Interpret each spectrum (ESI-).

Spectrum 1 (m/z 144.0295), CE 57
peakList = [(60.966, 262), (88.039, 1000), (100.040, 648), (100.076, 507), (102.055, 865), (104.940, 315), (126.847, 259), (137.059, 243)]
Best ion formula, uncertain: C5H6NO4-. The spectrum may be mixed. Elutes at 53 s.

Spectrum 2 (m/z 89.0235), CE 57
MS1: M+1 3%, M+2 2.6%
peakList = [(51.394, 60), (59.013, 250, "C2H3O2- (CH2O lost)"), (89.024, 1000, "precursor")]
C3H5O3-; most likely C3H6O3 as [M-H]-. No structure assigned. A better scan would help confirm this. Estimated probability 0.74. Elutes at 53 s.
Structure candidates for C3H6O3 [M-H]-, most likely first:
  0.05 3-hydroxypropionic acid, O=C(O)CCO
  0.03 Methoxyacetic acid, COCC(=O)O
  0.03 3-(hydroxymethyl)oxiran-2-ol, OCC1OC1O
  0.89 other

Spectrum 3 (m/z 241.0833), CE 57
peakList = [(59.013, 129, "C2H3O2-"), (71.013, 405, "C3H3O2-"), (111.019, 332), (112.039, 92), (124.027, 356), (129.102, 141), (140.071, 146), (153.103, 131), (154.123, 184), (155.082, 164, "C5H16O3P- (C3H2O3 lost)"), (169.098, 474, "C6H18O3P- (C2O3 lost)"), (181.098, 756), (197.129, 1000), (223.109, 105)]
Best ion formula, uncertain: C8H18O6P-. This ion alone may not settle the call. Estimated probability 0.64. The spectrum may be mixed. Elutes at 53 s.

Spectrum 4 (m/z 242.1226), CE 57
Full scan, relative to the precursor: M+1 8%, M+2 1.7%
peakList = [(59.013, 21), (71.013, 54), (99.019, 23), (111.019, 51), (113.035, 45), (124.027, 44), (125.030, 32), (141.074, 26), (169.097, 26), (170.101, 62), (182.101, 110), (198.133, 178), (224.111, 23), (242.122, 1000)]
The ion is C11H17N2O4-. What was isolated is the M+1 isotope of that ion. Elutes at 53 s.

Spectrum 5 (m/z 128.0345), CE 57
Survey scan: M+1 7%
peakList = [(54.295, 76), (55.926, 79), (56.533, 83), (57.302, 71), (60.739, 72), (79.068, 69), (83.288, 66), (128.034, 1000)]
The ion is C5H6NO3-. A better scan would help confirm this. Elutes at 53 s.

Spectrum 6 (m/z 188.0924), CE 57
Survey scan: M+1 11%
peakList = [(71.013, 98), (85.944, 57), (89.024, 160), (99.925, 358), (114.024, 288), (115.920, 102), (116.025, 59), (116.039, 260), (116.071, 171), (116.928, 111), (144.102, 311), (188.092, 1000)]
C8H14NO4-; most likely C8H15NO4 as [M-H]-. No structure assigned. Elutes at 54 s.

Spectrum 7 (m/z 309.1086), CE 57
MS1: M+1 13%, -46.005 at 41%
peakList = [(60.038, 249), (82.070, 231), (219.078, 741, "C11H11N2O3- (C3H6O3 lost)"), (241.120, 723), (263.102, 1000, "C13H15N2O4- (CH2O2 lost)")]
Best ion formula, uncertain: C14H17N2O6-. Estimated probability 0.60. Elutes at 54 s.

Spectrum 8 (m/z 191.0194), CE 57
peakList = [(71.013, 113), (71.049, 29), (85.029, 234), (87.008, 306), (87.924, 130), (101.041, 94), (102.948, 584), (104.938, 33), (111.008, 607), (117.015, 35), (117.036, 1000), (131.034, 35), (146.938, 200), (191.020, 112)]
[M-H]- of C6H8O7, probably Citric acid, O=C(O)CC(O)(CC(=O)O)C(=O)O. The spectrum may be mixed. Elutes at 55 s.

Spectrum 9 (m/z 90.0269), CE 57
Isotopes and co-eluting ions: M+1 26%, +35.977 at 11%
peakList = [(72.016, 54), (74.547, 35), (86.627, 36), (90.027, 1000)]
Best ion formula, uncertain: C3H5O3-. What was isolated is the M+1 isotope of that ion. Elutes at 55 s.

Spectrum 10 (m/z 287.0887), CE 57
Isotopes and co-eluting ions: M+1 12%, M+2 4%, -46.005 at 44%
peakList = [(63.459, 132), (68.057, 136), (117.527, 154), (121.563, 126), (241.083, 1000, "C10H13N2O5- (CH2O2 lost)")]
The ion is C11H15N2O7-. Likely class: Pyrimidine nucleosides. A better scan would help confirm this. Estimated probability 0.97. Elutes at 55 s.

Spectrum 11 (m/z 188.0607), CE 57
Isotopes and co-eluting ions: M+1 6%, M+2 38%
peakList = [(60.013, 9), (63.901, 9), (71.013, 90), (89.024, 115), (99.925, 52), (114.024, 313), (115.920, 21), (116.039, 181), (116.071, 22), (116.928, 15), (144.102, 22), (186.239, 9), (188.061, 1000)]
Formula: undetermined. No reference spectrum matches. Elutes at 55 s.

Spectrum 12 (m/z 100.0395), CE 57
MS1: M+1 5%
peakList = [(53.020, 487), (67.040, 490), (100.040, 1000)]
The ion is C4H6NO2-. May be an in-source fragment. Elutes at 56 s.

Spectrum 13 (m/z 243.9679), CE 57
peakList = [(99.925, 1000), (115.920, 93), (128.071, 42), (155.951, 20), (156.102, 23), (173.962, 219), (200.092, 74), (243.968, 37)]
Likely inorganic or metal-containing ion. Estimated probability 0.80. Elutes at 56 s.

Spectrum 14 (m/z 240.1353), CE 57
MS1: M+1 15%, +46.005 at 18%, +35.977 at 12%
peakList = [(52.976, 35), (58.029, 77, "C2H4NO-"), (80.963, 55), (84.008, 54, "C3H2NO2-"), (84.014, 47), (124.027, 193), (153.103, 90, "C8H13N2O- (C3H5NO2 lost)"), (155.082, 139, "C7H11N2O2- (C4H7NO lost)"), (169.098, 432, "C8H13N2O2- (C3H5NO lost)"), (181.098, 397, "C9H13N2O2- (C2H5NO lost)"), (197.129, 69, "C10H17N2O2- (HNCO lost)"), (222.124, 82, "C11H16N3O2- (H2O lost)"), (240.135, 1000, "precursor")]
[M-H]- of C11H19N3O3; a weak lead is CC(C)CC1NC(=O)C(CCC(N)=O)NC1=O or something close to it. Likely class: Carboxylic acids and derivatives. Estimated probability 0.52. Elutes at 56 s.
Structure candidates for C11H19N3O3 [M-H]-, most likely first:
  0.52 CC(C)CC1NC(=O)C(CCC(N)=O)NC1=O
  0.03 3-(5-butan-2-yl-3,6-dioxopiperazin-2-yl)propanamide, CCC(C)C1NC(=O)C(CCC(N)=O)NC1=O (in silico)
  0.45 other

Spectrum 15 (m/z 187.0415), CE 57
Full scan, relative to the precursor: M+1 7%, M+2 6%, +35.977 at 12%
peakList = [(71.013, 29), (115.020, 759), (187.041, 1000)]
Ranked ion formulas (unconfirmed): C8H11O3S-, score 0.65. If right, neutral C8H12O3S, [M-H]-. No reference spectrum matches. Elutes at 56 s.

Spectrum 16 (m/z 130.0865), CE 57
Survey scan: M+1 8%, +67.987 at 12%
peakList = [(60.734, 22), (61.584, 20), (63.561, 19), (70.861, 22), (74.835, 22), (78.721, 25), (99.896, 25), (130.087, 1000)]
Best ion formula, uncertain: C6H12NO2-. A better scan would help confirm this. Elutes at 57 s.

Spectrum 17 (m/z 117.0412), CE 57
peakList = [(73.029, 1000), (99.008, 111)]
Best ion formula, uncertain: C2H5N4O2-. A better scan would help confirm this. Estimated probability 0.75. The spectrum may be mixed. Elutes at 57 s.
Structure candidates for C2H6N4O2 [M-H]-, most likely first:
  0.18 Biurea, NC(=O)NNC(N)=O
  0.82 other

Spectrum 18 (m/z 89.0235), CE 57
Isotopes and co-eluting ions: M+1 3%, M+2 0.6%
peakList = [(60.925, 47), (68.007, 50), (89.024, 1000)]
The ion is C3H5O3-. A better scan would help confirm this. Elutes at 57 s.

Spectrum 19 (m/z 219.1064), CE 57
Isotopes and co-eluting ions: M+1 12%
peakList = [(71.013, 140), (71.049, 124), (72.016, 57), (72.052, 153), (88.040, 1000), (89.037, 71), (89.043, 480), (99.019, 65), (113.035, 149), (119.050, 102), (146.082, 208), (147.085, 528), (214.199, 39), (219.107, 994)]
Best structure, with high confidence: pantothenic acid, CC(C)(CO)C(O)C(=O)NCCC(=O)O (C9H17NO5, [M-H]-). Likely class: Organooxygen compounds. What was isolated is the M+1 isotope of that ion. Estimated probability 0.90. Elutes at 57 s.

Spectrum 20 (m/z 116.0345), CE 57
peakList = [(64.981, 63), (72.045, 701, "C3H6NO- (CO2 lost)"), (98.024, 1000, "C4H4NO2- (H2O lost)"), (99.008, 133, "C4H3O3- (NH3 lost)"), (99.925, 663), (116.034, 207, "precursor")]
Tentatively Succinamic acid, NC(=O)CCC(=O)O (C4H7NO3, [M-H]-). Likely class: Fatty Acyls. Estimated probability 0.51. Elutes at 58 s.
Structure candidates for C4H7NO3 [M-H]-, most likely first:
  0.51 Succinamic acid, NC(=O)CCC(=O)O
  0.06 3-hydroxyoxazinan-6-one, O=C1CCC(O)NO1
  0.43 other

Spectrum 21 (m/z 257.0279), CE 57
peakList = [(69.889, 24), (73.029, 413, "C3H5O2-"), (75.090, 22), (99.008, 32), (117.018, 1000, "C4H5O4-"), (185.055, 22), (214.090, 25), (257.029, 71, "precursor")]
Best ion formula, uncertain: C10H9O8-. A better scan would help confirm this. Estimated probability 0.69. Elutes at 58 s.

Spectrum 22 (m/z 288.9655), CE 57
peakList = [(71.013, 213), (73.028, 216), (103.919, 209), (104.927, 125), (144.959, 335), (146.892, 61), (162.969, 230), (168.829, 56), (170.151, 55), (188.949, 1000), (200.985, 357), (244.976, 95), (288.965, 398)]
Likely inorganic or metal-containing ion. Estimated probability 0.80. Elutes at 58 s.

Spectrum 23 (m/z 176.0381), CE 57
peakList = [(84.045, 381, "C4H6NO- (C2H4O2S lost)"), (98.024, 1000, "C4H4NO2- (C2H6OS lost)"), (128.035, 704, "C5H6NO3- (CH4S lost)"), (176.039, 696, "precursor")]
[M-H]- of C6H11NO3S, probably N-formyl-l-methionine, CSCCC(NC=O)C(=O)O. Likely class: Carboxylic acids and derivatives. Estimated probability 0.74. Elutes at 59 s.
Structure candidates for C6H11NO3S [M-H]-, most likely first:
  0.74 N-formyl-l-methionine, CSCCC(NC=O)C(=O)O
  0.26 other

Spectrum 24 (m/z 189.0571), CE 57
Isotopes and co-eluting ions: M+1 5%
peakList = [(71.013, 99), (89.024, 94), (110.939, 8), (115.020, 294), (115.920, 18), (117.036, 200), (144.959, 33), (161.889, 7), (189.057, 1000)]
Ranked ion formulas (unconfirmed): C8H13O3S-, score 0.57. If right, neutral C8H14O3S, [M-H]-. Under C8H13O3S-: assigned ions: 117.036 C5H9OS-, 115.020 C5H7OS-, 89.024 C3H5O3-, 71.013 C3H3O2-. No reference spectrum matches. Elutes at 59 s.

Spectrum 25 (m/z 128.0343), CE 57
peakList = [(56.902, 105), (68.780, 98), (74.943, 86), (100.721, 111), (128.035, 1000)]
The ion is C5H6NO3-. A better scan would help confirm this. Elutes at 59 s.

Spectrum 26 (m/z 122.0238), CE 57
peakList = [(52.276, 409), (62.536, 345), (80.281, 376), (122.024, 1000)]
Best ion formula, uncertain: C6H4NO2-. A better scan would help confirm this. Some main peaks are unassigned, so the spectrum may be mixed. Elutes at 59 s.

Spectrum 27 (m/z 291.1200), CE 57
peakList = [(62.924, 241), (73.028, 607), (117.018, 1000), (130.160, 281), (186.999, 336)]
Formula: undetermined. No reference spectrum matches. Elutes at 59 s.

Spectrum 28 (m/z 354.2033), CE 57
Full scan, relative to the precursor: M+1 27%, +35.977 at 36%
peakList = [(75.052, 119), (104.954, 137), (130.087, 427, "C6H12NO2-"), (223.109, 165, "C11H15N2O3-"), (354.203, 1000, "precursor")]
Best ion formula, uncertain: C17H28N3O5-. Estimated probability 0.73. Elutes at 59 s.

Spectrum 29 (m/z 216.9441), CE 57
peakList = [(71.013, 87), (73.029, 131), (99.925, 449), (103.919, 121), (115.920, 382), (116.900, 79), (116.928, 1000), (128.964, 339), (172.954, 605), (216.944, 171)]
Likely inorganic or metal-containing ion. Estimated probability 0.80. Elutes at 59 s.

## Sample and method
MS platform: Thermo Q Exactive HF hybrid Orbitrap
Preparation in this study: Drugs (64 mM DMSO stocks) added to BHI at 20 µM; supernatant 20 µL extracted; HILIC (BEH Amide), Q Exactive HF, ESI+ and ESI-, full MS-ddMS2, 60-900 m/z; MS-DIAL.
Treatment: Desipraminehydrochloride
Material: bacterial growth medium
Medium: Brain Heart Infusion
Dose: 20 µM
Run type: medium control
Study: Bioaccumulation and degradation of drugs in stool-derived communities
